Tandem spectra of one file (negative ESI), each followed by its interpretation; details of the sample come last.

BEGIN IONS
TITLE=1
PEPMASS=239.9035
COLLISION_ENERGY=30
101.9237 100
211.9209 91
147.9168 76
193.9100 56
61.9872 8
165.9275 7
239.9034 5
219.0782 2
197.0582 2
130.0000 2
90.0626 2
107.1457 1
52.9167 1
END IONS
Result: Likely inorganic or metal-containing ion. (p = 0.80). tR 742 s.

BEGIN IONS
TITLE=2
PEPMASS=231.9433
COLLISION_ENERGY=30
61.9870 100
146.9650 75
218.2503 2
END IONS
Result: Reads as salt cluster ion (N3O9Na2-). (p = 0.97). tR 743 s.

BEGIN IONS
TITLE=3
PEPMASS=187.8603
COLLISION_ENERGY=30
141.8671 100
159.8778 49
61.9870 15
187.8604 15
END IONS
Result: Likely inorganic or metal-containing ion. (p = 0.80). tR 740 s.

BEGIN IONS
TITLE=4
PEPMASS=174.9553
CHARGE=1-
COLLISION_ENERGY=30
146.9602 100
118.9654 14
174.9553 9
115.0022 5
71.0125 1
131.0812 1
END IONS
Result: Likely inorganic or metal-containing ion. (p = 0.80). tR 742 s.

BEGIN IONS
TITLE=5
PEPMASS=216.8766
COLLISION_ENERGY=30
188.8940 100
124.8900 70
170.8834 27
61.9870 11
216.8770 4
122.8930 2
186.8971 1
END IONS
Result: Likely inorganic or metal-containing ion. (p = 0.80). tR 743 s.

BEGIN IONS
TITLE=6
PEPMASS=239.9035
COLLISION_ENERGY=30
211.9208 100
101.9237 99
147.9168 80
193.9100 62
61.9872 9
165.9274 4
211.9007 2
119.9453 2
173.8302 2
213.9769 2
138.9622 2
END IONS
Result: Likely inorganic or metal-containing ion. (p = 0.80). tR 745 s.

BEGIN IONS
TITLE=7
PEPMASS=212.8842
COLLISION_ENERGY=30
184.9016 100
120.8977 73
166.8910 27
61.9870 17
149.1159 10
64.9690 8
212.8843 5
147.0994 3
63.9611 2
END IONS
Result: Likely inorganic or metal-containing ion. (p = 0.80). tR 744 s.

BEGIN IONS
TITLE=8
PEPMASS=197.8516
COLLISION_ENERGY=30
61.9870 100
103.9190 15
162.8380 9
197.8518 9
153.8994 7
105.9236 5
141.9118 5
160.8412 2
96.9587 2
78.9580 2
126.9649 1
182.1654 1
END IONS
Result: Likely inorganic or metal-containing ion. (p = 0.80). tR 741 s.

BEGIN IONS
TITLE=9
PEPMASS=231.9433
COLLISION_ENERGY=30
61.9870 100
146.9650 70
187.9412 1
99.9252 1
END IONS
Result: Likely inorganic or metal-containing ion. (p = 0.80). tR 739 s.

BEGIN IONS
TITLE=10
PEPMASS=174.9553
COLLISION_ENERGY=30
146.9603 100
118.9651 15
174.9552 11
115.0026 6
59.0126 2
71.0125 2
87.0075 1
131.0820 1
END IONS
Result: Likely inorganic or metal-containing ion. (p = 0.80). tR 745 s.

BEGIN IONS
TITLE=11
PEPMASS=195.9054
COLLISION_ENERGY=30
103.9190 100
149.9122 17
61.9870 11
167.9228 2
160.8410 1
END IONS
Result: Likely inorganic or metal-containing ion. (p = 0.80). tR 746 s.

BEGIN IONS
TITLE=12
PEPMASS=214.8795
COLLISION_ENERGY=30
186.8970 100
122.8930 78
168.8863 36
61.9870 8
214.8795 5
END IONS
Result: Likely inorganic or metal-containing ion. (p = 0.80). tR 739 s.

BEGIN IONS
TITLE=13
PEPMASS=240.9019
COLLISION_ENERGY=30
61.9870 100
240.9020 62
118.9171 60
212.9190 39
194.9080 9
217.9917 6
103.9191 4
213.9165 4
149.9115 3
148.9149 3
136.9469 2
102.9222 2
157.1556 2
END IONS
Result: Likely inorganic or metal-containing ion. (p = 0.80). tR 741 s.

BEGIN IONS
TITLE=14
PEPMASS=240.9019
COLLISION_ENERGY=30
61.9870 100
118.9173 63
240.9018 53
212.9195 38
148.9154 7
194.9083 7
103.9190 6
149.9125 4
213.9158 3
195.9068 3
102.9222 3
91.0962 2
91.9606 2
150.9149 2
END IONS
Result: Likely inorganic or metal-containing ion. (p = 0.80). tR 744 s.

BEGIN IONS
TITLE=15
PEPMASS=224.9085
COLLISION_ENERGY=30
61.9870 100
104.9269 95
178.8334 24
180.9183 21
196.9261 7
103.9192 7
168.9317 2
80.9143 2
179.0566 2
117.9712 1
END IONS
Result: Likely inorganic or metal-containing ion. (p = 0.80). tR 738 s.

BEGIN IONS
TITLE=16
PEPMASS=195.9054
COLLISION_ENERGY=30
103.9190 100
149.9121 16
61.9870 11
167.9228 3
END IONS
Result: Likely inorganic or metal-containing ion. (p = 0.80). tR 743 s.

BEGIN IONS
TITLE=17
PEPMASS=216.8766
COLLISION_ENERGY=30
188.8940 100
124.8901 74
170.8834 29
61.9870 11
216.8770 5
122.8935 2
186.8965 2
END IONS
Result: Likely inorganic or metal-containing ion. (p = 0.80). tR 746 s.

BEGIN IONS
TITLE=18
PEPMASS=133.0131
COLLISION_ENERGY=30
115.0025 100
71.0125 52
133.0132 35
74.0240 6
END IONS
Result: Ion formula probably C4H5O5-. A better scan would help confirm this. (p = 0.89). tR 743 s.
Peaks: m/z 71.0125 C3H3O2- (CH2O3 lost); m/z 115.0025 C4H3O4- (H2O lost); m/z 133.0132 C4H5O5- (precursor)

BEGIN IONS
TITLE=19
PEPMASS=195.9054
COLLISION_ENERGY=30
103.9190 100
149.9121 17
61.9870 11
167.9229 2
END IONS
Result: Likely inorganic or metal-containing ion. (p = 0.80). tR 739 s.

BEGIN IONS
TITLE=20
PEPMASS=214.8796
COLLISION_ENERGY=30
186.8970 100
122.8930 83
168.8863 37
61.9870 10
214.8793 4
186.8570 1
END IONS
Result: Likely inorganic or metal-containing ion. (p = 0.80). tR 746 s.

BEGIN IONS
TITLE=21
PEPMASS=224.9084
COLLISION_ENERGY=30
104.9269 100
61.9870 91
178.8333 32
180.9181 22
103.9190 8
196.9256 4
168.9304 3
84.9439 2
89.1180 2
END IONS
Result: Likely inorganic or metal-containing ion. (p = 0.80). tR 745 s.

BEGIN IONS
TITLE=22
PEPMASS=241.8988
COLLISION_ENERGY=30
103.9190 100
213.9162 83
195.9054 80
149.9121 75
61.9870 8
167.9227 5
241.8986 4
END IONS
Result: Likely inorganic or metal-containing ion. (p = 0.80). tR 744 s.

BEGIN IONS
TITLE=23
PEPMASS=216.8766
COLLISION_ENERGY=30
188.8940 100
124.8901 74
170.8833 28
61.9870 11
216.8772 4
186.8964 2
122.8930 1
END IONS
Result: Likely inorganic or metal-containing ion. (p = 0.80). tR 739 s.

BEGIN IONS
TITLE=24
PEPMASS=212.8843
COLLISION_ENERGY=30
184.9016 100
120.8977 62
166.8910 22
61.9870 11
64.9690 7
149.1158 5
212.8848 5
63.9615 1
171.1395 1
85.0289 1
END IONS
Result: Likely inorganic or metal-containing ion. (p = 0.80). tR 740 s.

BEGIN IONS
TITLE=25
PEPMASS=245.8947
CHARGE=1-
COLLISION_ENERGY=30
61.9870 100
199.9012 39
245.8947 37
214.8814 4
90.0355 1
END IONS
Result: Likely inorganic or metal-containing ion. A better scan would help confirm this. (p = 0.78). tR 742 s.

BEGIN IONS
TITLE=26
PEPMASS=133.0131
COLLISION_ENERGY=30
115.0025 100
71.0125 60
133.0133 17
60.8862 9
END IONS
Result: Composition C4H5O5-; not identified further. A better scan would help confirm this. (p = 0.97). tR 740 s.
Peaks: m/z 71.0125 C3H3O2- (CH2O3 lost); m/z 115.0025 C4H3O4- (H2O lost); m/z 133.0133 C4H5O5- (precursor)

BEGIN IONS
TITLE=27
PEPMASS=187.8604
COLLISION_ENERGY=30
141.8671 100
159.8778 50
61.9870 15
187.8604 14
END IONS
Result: Likely inorganic or metal-containing ion. (p = 0.80). tR 743 s.

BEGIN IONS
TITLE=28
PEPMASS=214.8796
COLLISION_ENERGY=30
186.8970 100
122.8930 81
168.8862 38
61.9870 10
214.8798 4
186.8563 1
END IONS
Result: Likely inorganic or metal-containing ion. (p = 0.80). tR 742 s.

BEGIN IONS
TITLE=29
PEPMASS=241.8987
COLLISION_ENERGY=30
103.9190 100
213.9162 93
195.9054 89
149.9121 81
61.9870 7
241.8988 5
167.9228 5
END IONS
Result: Likely inorganic or metal-containing ion. (p = 0.80). tR 740 s.

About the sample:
Organism or sample type: Arabidopsis thaliana
Mass spectrometer: Thermo Q Exactive HF hybrid Orbitrap
This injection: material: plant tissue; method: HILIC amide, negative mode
Study: Arabidopsis Nit1 knockout metabolomics
Repository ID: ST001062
